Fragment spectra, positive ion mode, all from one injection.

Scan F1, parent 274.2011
++++ above 50% of base peak: m/z 229.144 [C12H21O4+ (C2H7N lost)]
+++ 20-50%: m/z 70.065 [C4H8N+] / 81.070 [C6H9+] / 95.086 [C7H11+] / 105.070 [C8H9+] / 107.086 [C8H11+] / 133.101 [C10H13+] / 145.101 [C11H13+] / 147.117 [C11H15+] / 232.928
Annotation: Ion formula probably C14H28NO4+. (p = 0.78). Elutes at 210 s.

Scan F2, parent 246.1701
++++ above 50% of base peak: m/z 229.144 [C12H21O4+ (NH3 lost)]
+++ 20-50%: m/z 124.087 / 147.117 [C11H15+ (CH9NO4 lost)]
++ 5-20%: m/z 81.070 [C6H9+] / 123.117 [C9H15+] / 165.128 [C11H17O+ (CH7NO3 lost)] / 175.112 [C12H15O+ (H9NO3 lost)] / 211.133 [C12H19O3+ (H2O + NH3 lost)] / 230.147
+ below 5%: m/z 105.070 [C8H9+]
Annotation: A weak lead: FA 12:2;O2, C12H20O4, [M+NH4]+. (p = 0.58). Elutes at 210 s.

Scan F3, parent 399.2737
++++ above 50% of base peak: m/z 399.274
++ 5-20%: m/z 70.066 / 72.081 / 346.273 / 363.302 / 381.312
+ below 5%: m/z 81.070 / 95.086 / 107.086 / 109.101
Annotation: By mass alone: 109.101 C8H13+, 107.086 C8H11+, 95.086 C7H11+, 81.070 C6H9+, 72.081 C4H10N+, 70.066 C4H8N+. Commonly read as 70.066 (proline immonium), though other structures fit. Elutes at 210 s.

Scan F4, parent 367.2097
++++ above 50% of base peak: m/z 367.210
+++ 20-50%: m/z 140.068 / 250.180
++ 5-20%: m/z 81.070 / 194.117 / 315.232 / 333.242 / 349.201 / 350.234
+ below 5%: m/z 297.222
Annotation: Ion formula probably C18H32NaO6+. A better scan would help confirm this. Elutes at 210 s.

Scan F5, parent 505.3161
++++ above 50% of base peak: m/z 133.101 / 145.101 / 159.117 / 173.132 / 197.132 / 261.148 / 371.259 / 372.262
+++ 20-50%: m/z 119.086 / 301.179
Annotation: By mass alone: 173.132 C13H17+, 159.117 C12H15+, 145.101 C11H13+, 133.101 C10H13+, 119.086 C9H11+. Elutes at 211 s.

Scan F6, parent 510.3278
++++ above 50% of base peak: m/z 156.077 / 277.216 [C18H29O2+]
+++ 20-50%: m/z 81.070 [C6H9+] / 85.029 [C4H5O2+] / 99.081 [C6H11O+] / 125.096 [C8H13O+] / 127.039 [C6H7O3+] / 173.118 [C9H17O3+] / 189.113 [C9H17O4+] / 295.226
Annotation: Ion C24H48NO10+, likely [M+NH4]+ of C24H44O10; structure open. (p = 0.87). Elutes at 212 s.

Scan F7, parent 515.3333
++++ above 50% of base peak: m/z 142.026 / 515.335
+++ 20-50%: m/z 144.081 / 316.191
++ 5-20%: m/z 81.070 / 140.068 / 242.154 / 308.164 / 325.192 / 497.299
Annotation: By mass alone: 144.081 C10H10N+, 81.070 C6H9+. Elutes at 212 s.

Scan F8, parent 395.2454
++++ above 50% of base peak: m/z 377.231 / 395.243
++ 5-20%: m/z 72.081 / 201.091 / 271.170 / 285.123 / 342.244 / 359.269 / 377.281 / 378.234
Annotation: Neutral losses: HCl to 359.269. By mass alone: 72.081 C4H10N+. Elutes at 213 s.

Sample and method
Sample origin: Mus musculus
Mass spectrometer: Q Exactive
Sample: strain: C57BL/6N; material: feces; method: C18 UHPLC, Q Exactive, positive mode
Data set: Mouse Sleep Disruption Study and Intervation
